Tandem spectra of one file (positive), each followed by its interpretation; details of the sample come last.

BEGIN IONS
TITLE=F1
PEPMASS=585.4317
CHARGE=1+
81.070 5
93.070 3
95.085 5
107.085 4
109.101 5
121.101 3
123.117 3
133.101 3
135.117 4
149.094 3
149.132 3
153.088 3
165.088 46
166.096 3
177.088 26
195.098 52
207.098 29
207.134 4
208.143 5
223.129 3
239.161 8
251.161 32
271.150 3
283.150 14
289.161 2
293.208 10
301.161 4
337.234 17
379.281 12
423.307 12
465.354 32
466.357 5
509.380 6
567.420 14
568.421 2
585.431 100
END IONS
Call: Precursor loses H2O to 567.420. By mass alone: 149.132 C11H17+, 135.117 C10H15+, 133.101 C10H13+, 109.101 C8H13+, 107.085 C8H11+, 95.085 C7H11+, 93.070 C7H9+, 81.070 C6H9+. Tentative formulas, best first: C31H62NaO8+, score 0.14. Observed at 283 s.

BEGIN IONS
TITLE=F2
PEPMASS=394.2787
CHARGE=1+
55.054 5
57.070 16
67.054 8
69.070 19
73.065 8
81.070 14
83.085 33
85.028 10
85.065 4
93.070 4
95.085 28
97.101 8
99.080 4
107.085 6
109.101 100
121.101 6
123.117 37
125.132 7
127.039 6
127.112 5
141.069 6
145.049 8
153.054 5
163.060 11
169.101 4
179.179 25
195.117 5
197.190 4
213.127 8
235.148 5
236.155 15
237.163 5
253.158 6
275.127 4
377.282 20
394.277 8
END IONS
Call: C19H40NO7+; most likely C19H36O7 as [M+NH4]+. No structure assigned. Observed at 287 s.
Fragment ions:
m/z 55.054 C4H7+
m/z 57.070 C4H9+
m/z 67.054 C5H7+
m/z 69.070 C5H9+
m/z 73.065 C4H9O+
m/z 81.070 C6H9+
m/z 83.085 C6H11+
m/z 85.028 C4H5O2+
m/z 85.065 C5H9O+
m/z 93.070 C7H9+
m/z 95.085 C7H11+
m/z 97.101 C7H13+
m/z 107.085 C8H11+
m/z 109.101 C8H13+
m/z 125.132 C9H17+
m/z 127.039 C6H7O3+
m/z 127.112 C8H15O+
m/z 141.069 C11H9+
m/z 145.049 C6H9O4+
m/z 153.054 C8H9O3+
m/z 163.060 C6H11O5+
m/z 179.179 C13H23+
m/z 195.117 C15H15+
m/z 197.190 C13H25O+
m/z 213.127 C15H17O+
m/z 394.277 C19H40NO7+ precursor

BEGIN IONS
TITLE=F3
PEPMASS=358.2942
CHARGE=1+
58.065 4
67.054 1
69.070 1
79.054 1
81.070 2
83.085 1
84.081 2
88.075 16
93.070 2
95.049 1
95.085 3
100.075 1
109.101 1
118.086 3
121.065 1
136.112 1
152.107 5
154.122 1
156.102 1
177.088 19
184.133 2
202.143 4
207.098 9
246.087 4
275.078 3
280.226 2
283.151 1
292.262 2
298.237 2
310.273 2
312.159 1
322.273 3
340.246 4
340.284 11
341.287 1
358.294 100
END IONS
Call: Ion formula probably C20H40NO4+. Observed at 275 s.
Fragment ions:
m/z 58.065 C3H8N+
m/z 67.054 C5H7+
m/z 69.070 C5H9+
m/z 79.054 C6H7+
m/z 81.070 C6H9+
m/z 83.085 C6H11+
m/z 84.081 C5H10N+
m/z 88.075 C4H10NO+
m/z 93.070 C7H9+
m/z 95.049 C6H7O+
m/z 95.085 C7H11+
m/z 100.075 C5H10NO+
m/z 109.101 C8H13+
m/z 118.086 C5H12NO2+
m/z 121.065 C8H9O+
m/z 136.112 C9H14N+
m/z 152.107 C9H14NO+
m/z 154.122 C9H16NO+
m/z 156.102 C8H14NO2+
m/z 184.133 C10H18NO2+
m/z 202.143 C10H20NO3+
m/z 280.226 C17H30NO2+
m/z 292.262 C19H34NO+
m/z 298.237 C17H32NO3+
m/z 310.273 C19H36NO2+
m/z 322.273 C20H36NO2+
m/z 340.284 C20H38NO3+
m/z 358.294 C20H40NO4+ precursor

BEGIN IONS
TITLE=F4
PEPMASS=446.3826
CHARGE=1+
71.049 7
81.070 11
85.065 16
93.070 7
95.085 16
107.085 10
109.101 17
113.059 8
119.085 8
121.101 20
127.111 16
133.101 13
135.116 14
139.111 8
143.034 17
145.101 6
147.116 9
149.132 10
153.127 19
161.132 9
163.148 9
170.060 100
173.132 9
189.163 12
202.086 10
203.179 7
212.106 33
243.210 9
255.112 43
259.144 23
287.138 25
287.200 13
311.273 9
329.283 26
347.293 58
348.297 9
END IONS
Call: By mass alone: 173.132 C13H17+, 163.148 C12H19+, 161.132 C12H17+, 153.127 C10H17O+, 149.132 C11H17+, 147.116 C11H15+, 145.101 C11H13+, 143.034 C6H7O4+, 139.111 C9H15O+, 135.116 C10H15+, 133.101 C10H13+, 127.111 C8H15O+, 119.085 C9H11+, 113.059 C6H9O2+, 109.101 C8H13+, 107.085 C8H11+, 95.085 C7H11+, 93.070 C7H9+, 85.065 C5H9O+, 81.070 C6H9+, 71.049 C4H7O+. Observed at 278 s.

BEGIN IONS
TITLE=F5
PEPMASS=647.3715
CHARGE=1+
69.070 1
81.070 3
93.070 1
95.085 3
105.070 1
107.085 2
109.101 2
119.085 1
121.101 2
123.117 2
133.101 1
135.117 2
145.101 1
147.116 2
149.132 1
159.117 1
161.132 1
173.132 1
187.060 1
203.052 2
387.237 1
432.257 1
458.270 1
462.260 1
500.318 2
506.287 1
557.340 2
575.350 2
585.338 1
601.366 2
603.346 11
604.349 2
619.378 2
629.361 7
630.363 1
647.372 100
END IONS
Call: C30H52N6NaO8+; most likely C30H52N6O8 as [M+Na]+. No structure assigned. A better scan would help confirm this. Observed at 284 s.
Fragment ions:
m/z 69.070 C5H9+
m/z 81.070 C6H9+
m/z 93.070 C7H9+
m/z 95.085 C7H11+
m/z 105.070 C8H9+
m/z 107.085 C8H11+
m/z 109.101 C8H13+
m/z 119.085 C9H11+
m/z 133.101 C10H13+
m/z 135.117 C10H15+
m/z 145.101 C11H13+
m/z 147.116 C11H15+
m/z 149.132 C11H17+
m/z 159.117 C12H15+
m/z 161.132 C12H17+
m/z 173.132 C13H17+
m/z 187.060 C8H11O5+
m/z 557.340 C27H46N6NaO5+
m/z 575.350 C27H48N6NaO6+
m/z 601.366 C29H50N6NaO6+
m/z 603.346 C28H48N6NaO7+
m/z 619.378 C29H52N6NaO7+
m/z 629.361 C30H50N6NaO7+
m/z 647.372 C30H52N6NaO8+ precursor

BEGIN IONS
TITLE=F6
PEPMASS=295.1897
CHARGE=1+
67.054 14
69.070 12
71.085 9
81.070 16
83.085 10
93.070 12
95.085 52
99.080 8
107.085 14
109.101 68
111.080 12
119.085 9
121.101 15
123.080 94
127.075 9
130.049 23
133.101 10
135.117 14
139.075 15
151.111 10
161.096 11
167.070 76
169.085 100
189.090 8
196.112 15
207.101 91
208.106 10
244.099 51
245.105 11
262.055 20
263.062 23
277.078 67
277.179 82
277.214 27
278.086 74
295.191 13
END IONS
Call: C17H27O4+; most likely C17H26O4 as [M+H]+. No structure assigned. Observed at 291 s.
Fragment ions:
m/z 67.054 C5H7+
m/z 69.070 C5H9+
m/z 71.085 C5H11+
m/z 81.070 C6H9+
m/z 83.085 C6H11+
m/z 93.070 C7H9+
m/z 95.085 C7H11+
m/z 99.080 C6H11O+
m/z 107.085 C8H11+
m/z 109.101 C8H13+
m/z 111.080 C7H11O+
m/z 119.085 C9H11+
m/z 123.080 C8H11O+
m/z 127.075 C7H11O2+
m/z 133.101 C10H13+
m/z 135.117 C10H15+
m/z 139.075 C8H11O2+
m/z 151.111 C10H15O+
m/z 161.096 C11H13O+
m/z 167.070 C9H11O3+
m/z 169.085 C9H13O3+
m/z 207.101 C12H15O3+
m/z 277.179 C17H25O3+
m/z 295.191 C17H27O4+ precursor

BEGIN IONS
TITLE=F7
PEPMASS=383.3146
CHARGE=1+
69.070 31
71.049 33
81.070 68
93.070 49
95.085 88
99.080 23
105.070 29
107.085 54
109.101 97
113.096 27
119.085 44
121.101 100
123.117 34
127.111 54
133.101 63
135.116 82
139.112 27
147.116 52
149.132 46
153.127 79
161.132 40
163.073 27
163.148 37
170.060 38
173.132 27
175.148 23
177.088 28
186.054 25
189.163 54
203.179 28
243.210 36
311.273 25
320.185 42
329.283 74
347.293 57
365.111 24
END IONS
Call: Ion formula probably C23H43O4+. Observed at 278 s.
Fragment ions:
m/z 69.070 C5H9+
m/z 71.049 C4H7O+
m/z 81.070 C6H9+
m/z 93.070 C7H9+
m/z 95.085 C7H11+
m/z 99.080 C6H11O+
m/z 105.070 C8H9+
m/z 107.085 C8H11+
m/z 109.101 C8H13+
m/z 113.096 C7H13O+
m/z 119.085 C9H11+
m/z 127.111 C8H15O+
m/z 133.101 C10H13+
m/z 135.116 C10H15+
m/z 139.112 C9H15O+
m/z 147.116 C11H15+
m/z 149.132 C11H17+
m/z 153.127 C10H17O+
m/z 161.132 C12H17+
m/z 163.148 C12H19+
m/z 173.132 C13H17+
m/z 175.148 C13H19+
m/z 189.163 C14H21+
m/z 203.179 C15H23+
m/z 311.273 C23H35+
m/z 329.283 C23H37O+
m/z 347.293 C23H39O2+

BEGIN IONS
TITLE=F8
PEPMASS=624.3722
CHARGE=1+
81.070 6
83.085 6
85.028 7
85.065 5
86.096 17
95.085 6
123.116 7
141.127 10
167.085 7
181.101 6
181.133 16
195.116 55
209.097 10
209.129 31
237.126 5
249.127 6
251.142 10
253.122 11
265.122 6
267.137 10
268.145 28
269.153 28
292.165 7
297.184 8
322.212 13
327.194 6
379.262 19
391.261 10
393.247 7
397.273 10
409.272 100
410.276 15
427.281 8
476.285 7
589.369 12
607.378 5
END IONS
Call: Ion formula probably C33H54NO10+. Observed at 275 s.

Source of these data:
Organism or sample type: Alternaria
MS platform: Q Exactive
Preparation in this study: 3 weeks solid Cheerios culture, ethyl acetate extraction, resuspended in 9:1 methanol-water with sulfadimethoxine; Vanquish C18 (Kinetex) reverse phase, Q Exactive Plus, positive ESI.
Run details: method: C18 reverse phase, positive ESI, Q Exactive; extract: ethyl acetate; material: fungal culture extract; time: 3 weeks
Title: Chemical and Genetic Fungal Diversity
Keywords: LCMS, ALTERNARIA
